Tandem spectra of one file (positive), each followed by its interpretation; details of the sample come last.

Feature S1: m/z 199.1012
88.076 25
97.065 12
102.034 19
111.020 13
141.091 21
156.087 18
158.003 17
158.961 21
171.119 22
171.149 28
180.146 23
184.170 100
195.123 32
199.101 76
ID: No annotation.

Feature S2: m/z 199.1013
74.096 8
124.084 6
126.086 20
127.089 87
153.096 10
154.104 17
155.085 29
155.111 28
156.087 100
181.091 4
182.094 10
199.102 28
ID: Mass differences fit CO2 to 155.111, CH2O2 to 153.096.

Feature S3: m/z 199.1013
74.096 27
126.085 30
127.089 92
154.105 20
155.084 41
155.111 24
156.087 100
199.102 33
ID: Mass differences fit CO2 to 155.111.

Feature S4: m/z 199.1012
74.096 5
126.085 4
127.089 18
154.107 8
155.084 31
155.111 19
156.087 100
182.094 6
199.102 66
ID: Mass differences fit CO2 to 155.111.

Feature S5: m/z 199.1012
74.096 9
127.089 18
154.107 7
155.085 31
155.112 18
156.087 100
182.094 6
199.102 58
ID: Mass differences fit CO2 to 155.112.

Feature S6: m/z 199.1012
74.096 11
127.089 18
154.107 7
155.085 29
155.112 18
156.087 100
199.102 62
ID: Mass differences fit CO2 to 155.112.

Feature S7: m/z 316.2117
159.065 7 C7H11O4+
176.092 8 C7H14NO4+
216.123 29 C10H18NO4+
316.212 100 precursor
ID: [M+H]+ of C16H29NO5; best candidate, uncertain: COC(=O)CCC(=O)OCCN1C(C)(C)CC(O)CC1(C)C.
Chance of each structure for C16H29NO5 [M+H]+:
  COC(=O)CCC(=O)OCCN1C(C)(C)CC(O)CC1(C)C 0.64
  C=C(CC(=O)OC)OOCCN1C(C)(C)CC(O)CC1(C)C 0.06
  COC(=O)CCC(=O)OCCN1C(C)(C)CCC(O)C1(C)C 0.03
  something else 0.27

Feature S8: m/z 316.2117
159.065 6 C7H11O4+
176.092 7 C7H14NO4+
216.123 28 C10H18NO4+
316.212 100 precursor
ID: [M+H]+ of C16H29NO5; best candidate, uncertain: COC(=O)CCC(=O)OCCN1C(C)(C)CC(O)CC1(C)C.
Chance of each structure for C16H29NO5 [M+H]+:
  COC(=O)CCC(=O)OCCN1C(C)(C)CC(O)CC1(C)C 0.64
  C=C(CC(=O)OC)OOCCN1C(C)(C)CC(O)CC1(C)C 0.06
  COC(=O)CCC(=O)OCCN1C(C)(C)CCC(O)C1(C)C 0.03
  something else 0.27

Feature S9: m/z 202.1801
57.070 30 C4H9+
62.060 100 C2H8NO+
81.070 18 C6H9+
97.008 19
202.180 43 precursor
ID: [M+H]+ of C11H23NO2; best candidate, uncertain: N-(2-hydroxyethyl)nonanamide, CCCCCCCCC(=O)NCCO.
Chance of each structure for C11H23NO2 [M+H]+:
  N-(2-hydroxyethyl)nonanamide, CCCCCCCCC(=O)NCCO 0.66
  N-(2-hydroxyethyl)-7-methyloctanamide, CC(C)CCCCCC(=O)NCCO 0.15
  something else 0.19

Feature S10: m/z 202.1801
62.060 77 C2H8NO+
130.008 14
148.019 15
202.180 100 precursor
ID: Likely formula C11H23NO2 ([M+H]+, ion C11H24NO2+).
Chance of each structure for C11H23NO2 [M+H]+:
  N-(2-hydroxyethyl)nonanamide, CCCCCCCCC(=O)NCCO 0.07
  N-(2-hydroxyethyl)-7-methyloctanamide, CC(C)CCCCCC(=O)NCCO 0.05
  something else 0.88

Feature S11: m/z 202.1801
57.070 30 C4H9+
62.060 100 C2H8NO+
202.180 61 precursor
ID: [M+H]+ of C11H23NO2; best candidate, uncertain: N-(2-hydroxyethyl)nonanamide, CCCCCCCCC(=O)NCCO. This scan alone may not settle the call.
Chance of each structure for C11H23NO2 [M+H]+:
  N-(2-hydroxyethyl)nonanamide, CCCCCCCCC(=O)NCCO 0.60
  N-(2-hydroxyethyl)-7-methyloctanamide, CC(C)CCCCCC(=O)NCCO 0.14
  something else 0.26

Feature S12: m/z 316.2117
62.060 3 C2H8NO+
81.070 3 C6H9+
102.091 56 C5H12NO+
123.117 13 C9H15+
316.212 100 precursor
ID: Likely formula C16H29NO5 ([M+H]+, ion C16H30NO5+). Likely class: Fatty Acyls.
Chance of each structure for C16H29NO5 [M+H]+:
  COC(=O)CCC(=O)OCCN1C(C)(C)CC(O)CC1(C)C 0.11
  CC1(C)CC(OC(=O)CCCC(=O)O)CC(C)(C)N1CCO (in silico) 0.03
  COC(=O)CCC(=O)OC1CC(C)(C)N(CCO)C(C)(C)C1 (in silico) 0.03
  something else 0.83

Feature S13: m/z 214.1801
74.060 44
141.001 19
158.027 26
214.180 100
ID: Best ion formula, uncertain: C12H24NO2+.

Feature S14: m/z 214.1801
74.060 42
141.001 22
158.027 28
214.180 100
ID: Best ion formula, uncertain: C12H24NO2+.

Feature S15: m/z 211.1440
70.065 13 C4H8N+
86.096 21 C5H12N+
98.060 6 C5H8NO+
211.144 100 precursor
ID: Likely formula C11H18N2O2 ([M+H]+, ion C11H19N2O2+). Likely class: Carboxylic acids and derivatives.
Chance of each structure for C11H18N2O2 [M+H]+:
  Cyclo(proline-leucine), CC(C)CC1NC(=O)C2CCCN2C1=O 0.37
  CCCCC1NC(=O)C2CCCN2C1=O 0.06
  something else 0.57

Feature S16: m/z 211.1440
147.117 36
151.112 94 C10H15O+ (loss of CH4N2O)
193.122 43
211.143 100 precursor
ID: Likely formula C11H18N2O2 ([M+H]+, ion C11H19N2O2+).
Chance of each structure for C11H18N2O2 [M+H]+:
  Cyclo(proline-leucine), CC(C)CC1NC(=O)C2CCCN2C1=O 0.18
  something else 0.82

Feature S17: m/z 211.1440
70.065 14 C4H8N+
86.096 21 C5H12N+
98.060 6 C5H8NO+
211.144 100 precursor
ID: Likely formula C11H18N2O2 ([M+H]+, ion C11H19N2O2+).
Chance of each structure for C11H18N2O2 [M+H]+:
  Cyclo(proline-leucine), CC(C)CC1NC(=O)C2CCCN2C1=O 0.34
  CCCCC1NC(=O)C2CCCN2C1=O 0.06
  something else 0.60

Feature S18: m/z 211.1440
147.117 38
151.112 100 C10H15O+ (loss of CH4N2O)
193.122 52
211.143 96 precursor
ID: Likely formula C11H18N2O2 ([M+H]+, ion C11H19N2O2+).
Chance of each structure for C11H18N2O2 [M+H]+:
  Cyclo(proline-leucine), CC(C)CC1NC(=O)C2CCCN2C1=O 0.18
  something else 0.82

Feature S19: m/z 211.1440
70.065 78 C4H8N+
86.096 54 C5H12N+
98.060 33 C5H8NO+
211.144 100 precursor
ID: Likely formula C11H18N2O2 ([M+H]+, ion C11H19N2O2+). Likely class: Carboxylic acids and derivatives.
Chance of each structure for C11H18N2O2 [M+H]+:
  Cyclo(proline-leucine), CC(C)CC1NC(=O)C2CCCN2C1=O 0.32
  CCCCC1NC(=O)C2CCCN2C1=O 0.03
  something else 0.65

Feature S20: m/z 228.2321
62.060 10 C2H8NO+
69.070 3 C5H9+
83.086 4 C6H11+
228.232 100 precursor
ID: Likely formula C14H29NO ([M+H]+, ion C14H30NO+).
Chance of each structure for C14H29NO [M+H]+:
  2-(cyclododecylamino)ethanol, OCCNC1CCCCCCCCCCC1 0.46
  2-(dodec-1-enylamino)ethanol, CCCCCCCCCCC=CNCCO 0.04
  something else 0.50

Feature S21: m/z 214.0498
130.065 1 C9H8N+ (loss of C3O3)
158.060 1 C10H8NO+ (loss of C2O2)
186.055 6 C11H8NO2+ (loss of CO)
214.050 100 precursor
ID: [M+H]+ of C12H7NO3; best candidate, uncertain: Resorufin, O=c1ccc2nc3ccc(O)cc3oc-2c1.
Chance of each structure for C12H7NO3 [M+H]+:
  Resorufin, O=c1ccc2nc3ccc(O)cc3oc-2c1 0.62
  5-methylfuro[3,2-g]quinoline-4,9-dione, Cc1ccnc2c1C(=O)c1ccoc1C2=O 0.05
  10H-phenoxazine-3,4-dione, O=c1ccc2[nH]c3ccccc3oc=2c1=O 0.03
  something else 0.30

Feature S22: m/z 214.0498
130.065 1 C9H8N+ (loss of C3O3)
158.060 1 C10H8NO+ (loss of C2O2)
186.055 6 C11H8NO2+ (loss of CO)
214.050 100 precursor
ID: [M+H]+ of C12H7NO3; best candidate, uncertain: Resorufin, O=c1ccc2nc3ccc(O)cc3oc-2c1.
Chance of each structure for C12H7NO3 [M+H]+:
  Resorufin, O=c1ccc2nc3ccc(O)cc3oc-2c1 0.62
  5-methylfuro[3,2-g]quinoline-4,9-dione, Cc1ccnc2c1C(=O)c1ccoc1C2=O 0.05
  10H-phenoxazine-3,4-dione, O=c1ccc2[nH]c3ccccc3oc=2c1=O 0.03
  something else 0.30

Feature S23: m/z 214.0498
158.060 1 C10H8NO+ (loss of C2O2)
186.055 6 C11H8NO2+ (loss of CO)
214.050 100 precursor
ID: [M+H]+ of C12H7NO3; best candidate, uncertain: Resorufin, O=c1ccc2nc3ccc(O)cc3oc-2c1.
Chance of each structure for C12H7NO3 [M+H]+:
  Resorufin, O=c1ccc2nc3ccc(O)cc3oc-2c1 0.62
  5-methylfuro[3,2-g]quinoline-4,9-dione, Cc1ccnc2c1C(=O)c1ccoc1C2=O 0.05
  10H-phenoxazine-3,4-dione, O=c1ccc2[nH]c3ccccc3oc=2c1=O 0.03
  something else 0.30

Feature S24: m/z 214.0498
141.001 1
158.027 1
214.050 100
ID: The ion is C12H8NO3+. This scan alone may not settle the call.

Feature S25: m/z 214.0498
158.061 1 C10H8NO+ (loss of C2O2)
186.055 6 C11H8NO2+ (loss of CO)
214.050 100 precursor
ID: [M+H]+ of C12H7NO3; best candidate, uncertain: Resorufin, O=c1ccc2nc3ccc(O)cc3oc-2c1.
Chance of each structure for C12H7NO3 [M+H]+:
  Resorufin, O=c1ccc2nc3ccc(O)cc3oc-2c1 0.62
  5-methylfuro[3,2-g]quinoline-4,9-dione, Cc1ccnc2c1C(=O)c1ccoc1C2=O 0.05
  10H-phenoxazine-3,4-dione, O=c1ccc2[nH]c3ccccc3oc=2c1=O 0.03
  something else 0.30

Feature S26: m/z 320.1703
55.018 2
99.044 100 C5H7O2+ from *CCOC(=O)C=C
303.144 4 C14H23O7+ (loss of NH3)
320.170 6 precursor
ID: Likely Tetraethylene glycol diacrylate, C=CC(=O)OCCOCCOCCOCCOC(=O)C=C (C14H22O7, [M+NH4]+).
Chance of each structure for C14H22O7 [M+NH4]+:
  Tetraethylene glycol diacrylate, C=CC(=O)OCCOCCOCCOCCOC(=O)C=C 0.74
  something else 0.26

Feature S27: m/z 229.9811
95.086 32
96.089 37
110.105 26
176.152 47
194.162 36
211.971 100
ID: The ion is C8H9BrNO2+. This scan alone may not settle the call.

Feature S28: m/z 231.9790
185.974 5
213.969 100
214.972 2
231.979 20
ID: Likely inorganic or metal-containing ion. This scan alone may not settle the call.

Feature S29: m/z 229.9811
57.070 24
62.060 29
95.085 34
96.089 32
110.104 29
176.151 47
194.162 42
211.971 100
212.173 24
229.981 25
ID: The ion is C8H9BrNO2+. This scan alone may not settle the call.
